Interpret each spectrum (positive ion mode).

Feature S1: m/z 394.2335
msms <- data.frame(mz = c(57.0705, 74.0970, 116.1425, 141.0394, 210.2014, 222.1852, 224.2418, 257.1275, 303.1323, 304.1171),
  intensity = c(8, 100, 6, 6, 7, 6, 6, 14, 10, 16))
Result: Small ions: 74.0970 C4H12N+. Candidate ion formulas, none certain: C20H32N3O5+ (34% of fragment height). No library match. Retention 6.3 min.

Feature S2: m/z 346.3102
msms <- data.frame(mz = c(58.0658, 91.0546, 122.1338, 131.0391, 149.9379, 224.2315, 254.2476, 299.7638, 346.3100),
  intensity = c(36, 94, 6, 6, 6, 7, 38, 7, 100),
  ann = c("C3H8N+", "C7H7+", NA, NA, NA, NA, "C16H32NO+", NA, "C23H40NO+ (precursor)"))
Result: [M]+ of C23H40NO; a weak lead is CC(=O)CCCCCCCCCCCC[N+](C)(C)Cc1ccccc1 or something close to it. Likely class: Benzene and substituted derivatives. Retention 9.0 min.
Possible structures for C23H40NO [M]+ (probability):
- CC(=O)CCCCCCCCCCCC[N+](C)(C)Cc1ccccc1 0.62
- something else 0.38

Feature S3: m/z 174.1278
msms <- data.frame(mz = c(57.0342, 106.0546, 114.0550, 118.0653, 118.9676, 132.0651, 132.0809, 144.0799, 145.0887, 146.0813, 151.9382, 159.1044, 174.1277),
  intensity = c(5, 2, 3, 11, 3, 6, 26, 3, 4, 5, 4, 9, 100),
  ann = c(NA, NA, NA, "C8H8N+", NA, NA, "C9H10N+", NA, "C10H11N+•", NA, NA, "C11H13N+•", "C12H16N+ (precursor)"))
Result: Likely 2,2,4-Trimethyl-1,2-dihydroquinoline, CC1=CC(C)(C)Nc2ccccc21 (C12H15N, [M+H]+). Retention 9.4 min.
Possible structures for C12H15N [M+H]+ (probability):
- 2,2,4-Trimethyl-1,2-dihydroquinoline, CC1=CC(C)(C)Nc2ccccc21 0.81
- something else 0.19

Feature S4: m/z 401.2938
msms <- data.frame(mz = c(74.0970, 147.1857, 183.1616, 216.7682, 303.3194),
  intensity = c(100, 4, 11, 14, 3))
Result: Small ions: 74.0970 C4H12N+. Candidate ion formulas, none certain: C28H37N2+ (46% of fragment height). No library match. Retention 9.4 min.

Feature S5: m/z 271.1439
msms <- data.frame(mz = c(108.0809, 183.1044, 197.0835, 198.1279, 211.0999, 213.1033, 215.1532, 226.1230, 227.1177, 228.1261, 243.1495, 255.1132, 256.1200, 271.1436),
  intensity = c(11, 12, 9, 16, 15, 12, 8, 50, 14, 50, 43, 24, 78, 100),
  ann = c("C7H10N+", "C13H13N+•", "C13H11NO+•", "C14H16N+", "C14H13NO+•", "C13H13N2O+", NA, "C15H16NO+", "C14H15N2O+", "C14H16N2O+•", "C15H19N2O+", "C15H15N2O2+", NA, "C16H19N2O2+ (precursor)"))
Result: Ion C16H19N2O2+, likely [M+H]+ of C16H18N2O2; structure open. Retention 10.5 min.

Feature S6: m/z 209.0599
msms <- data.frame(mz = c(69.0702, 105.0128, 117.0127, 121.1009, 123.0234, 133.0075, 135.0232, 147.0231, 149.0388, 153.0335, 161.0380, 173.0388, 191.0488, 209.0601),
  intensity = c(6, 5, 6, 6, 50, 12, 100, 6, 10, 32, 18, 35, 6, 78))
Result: Losses from the precursor: 2 H2O to 173.0388. Small ions: 69.0702 C5H9+. Candidate ion formulas, none certain: C14H9O2+ (60% of fragment height). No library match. Retention 10.6 min.

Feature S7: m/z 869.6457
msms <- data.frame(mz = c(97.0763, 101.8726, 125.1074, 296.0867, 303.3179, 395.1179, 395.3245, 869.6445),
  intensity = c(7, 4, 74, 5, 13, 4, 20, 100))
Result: Small ions: 125.1074 C7H13N2+, 97.0763 C5H9N2+. No confident formula. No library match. Retention 11.4 min.

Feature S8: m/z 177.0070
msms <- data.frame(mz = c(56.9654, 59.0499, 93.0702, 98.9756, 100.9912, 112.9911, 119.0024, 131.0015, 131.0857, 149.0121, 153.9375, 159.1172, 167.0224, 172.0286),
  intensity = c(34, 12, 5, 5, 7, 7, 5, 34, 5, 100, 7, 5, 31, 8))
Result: Likely calcium adduct ion: CaC4H9O5+. Retention 11.6 min.

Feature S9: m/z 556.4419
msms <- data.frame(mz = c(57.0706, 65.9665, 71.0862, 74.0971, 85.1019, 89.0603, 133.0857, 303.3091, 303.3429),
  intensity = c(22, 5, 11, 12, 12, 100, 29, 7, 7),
  ann = c("C4H9+", NA, "C5H11+", NA, "C6H13+", "C4H9O2+", "C6H13O3+", NA, NA))
Result: [M+NH4]+ of C28H58O9; a weak lead is Octaethylene glycol monododecyl ether, CCCCCCCCCCCCOCCOCCOCCOCCOCCOCCOCCOCCO or something close to it. Retention 12.0 min.
Possible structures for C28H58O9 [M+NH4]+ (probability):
- Octaethylene glycol monododecyl ether, CCCCCCCCCCCCOCCOCCOCCOCCOCCOCCOCCOCCO 0.69
- something else 0.31

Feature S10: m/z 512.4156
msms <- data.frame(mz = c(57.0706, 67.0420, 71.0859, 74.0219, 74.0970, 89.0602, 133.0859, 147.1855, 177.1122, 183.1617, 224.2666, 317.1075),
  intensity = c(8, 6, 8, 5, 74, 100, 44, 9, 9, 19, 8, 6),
  ann = c("C4H9+", NA, "C5H11+", NA, NA, "C4H9O2+", "C6H13O3+", NA, "C8H17O4+", NA, NA, NA))
Result: Tentative composition C26H58NO8+. Retention 12.0 min.

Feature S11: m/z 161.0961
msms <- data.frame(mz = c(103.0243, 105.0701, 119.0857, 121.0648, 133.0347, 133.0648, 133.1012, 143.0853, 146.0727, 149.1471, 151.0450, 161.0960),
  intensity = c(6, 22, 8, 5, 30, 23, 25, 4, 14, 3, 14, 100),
  ann = c(NA, "C8H9+", "C9H11+", "C8H9O+", NA, "C9H9O+", "C10H13+", "C11H11+", "C10H10O+•", NA, NA, "C11H13O+ (precursor)"))
Result: The ion is C11H13O+. Retention 12.4 min.
Possible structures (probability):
- Ethyl 3-phenylpropionate, CCOC(=O)CCc1ccccc1 as [M+H-H2O]+ 0.19
- 3-(4-ethylphenyl)propanoic Acid, CCc1ccc(CCC(=O)O)cc1 as [M+H-H2O]+ 0.04
- 1-(4-ethylphenyl)prop-2-en-1-one, C=CC(=O)c1ccc(CC)cc1 as [M+H]+ 0.04
- something else 0.73

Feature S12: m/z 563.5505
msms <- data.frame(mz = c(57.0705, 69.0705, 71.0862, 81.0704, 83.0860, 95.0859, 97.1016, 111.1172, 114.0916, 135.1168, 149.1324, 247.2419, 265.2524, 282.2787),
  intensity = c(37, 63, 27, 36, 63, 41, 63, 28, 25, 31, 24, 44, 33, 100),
  ann = c("C4H9+", "C5H9+", "C5H11+", "C6H9+", "C6H11+", "C7H11+", "C7H13+", "C8H15+", "C6H12NO+", "C10H15+", "C11H17+", "C18H31+", "C18H33O+", NA))
Result: The ion is C36H71N2O2+. Likely class: Fatty Acyls. Retention 12.6 min.

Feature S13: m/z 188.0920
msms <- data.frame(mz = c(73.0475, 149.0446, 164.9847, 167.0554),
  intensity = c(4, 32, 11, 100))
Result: Reads as siloxane background ion. Retention 13.1 min.

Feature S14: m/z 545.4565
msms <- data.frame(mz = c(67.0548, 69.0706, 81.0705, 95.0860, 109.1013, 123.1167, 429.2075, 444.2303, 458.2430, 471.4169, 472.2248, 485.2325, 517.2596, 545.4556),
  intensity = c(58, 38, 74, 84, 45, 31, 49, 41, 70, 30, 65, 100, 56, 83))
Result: Small ions: 123.1167 C9H15+, 109.1013 C8H13+, 95.0860 C7H11+, 81.0705 C6H9+, 67.0548 C5H7+. No confident formula. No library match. Retention 13.1 min.

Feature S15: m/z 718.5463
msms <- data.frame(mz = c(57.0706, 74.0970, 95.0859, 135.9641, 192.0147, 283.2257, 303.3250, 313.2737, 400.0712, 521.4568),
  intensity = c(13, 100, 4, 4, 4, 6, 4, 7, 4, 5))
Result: Candidate ion formulas, none certain: C39H76NO10+ (68% of fragment height). If right, neutral C39H75NO10, [M+H]+. Under C39H76NO10+: assigned ions: 521.4568 C33H61O4+, 313.2737 C19H37O3+, 192.0147 C5H6NO7+, 95.0859 C7H11+, 74.0970 C4H12N+, 57.0706 C4H9+. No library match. Retention 13.4 min.

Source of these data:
Source: Synechococcus elongatus
Acquired on: Q Exactive HF
Preparation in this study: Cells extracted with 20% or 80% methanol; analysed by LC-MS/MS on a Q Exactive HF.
Strain: PCC 7942
Genotype: wild type
Extract: 80% methanol
Project: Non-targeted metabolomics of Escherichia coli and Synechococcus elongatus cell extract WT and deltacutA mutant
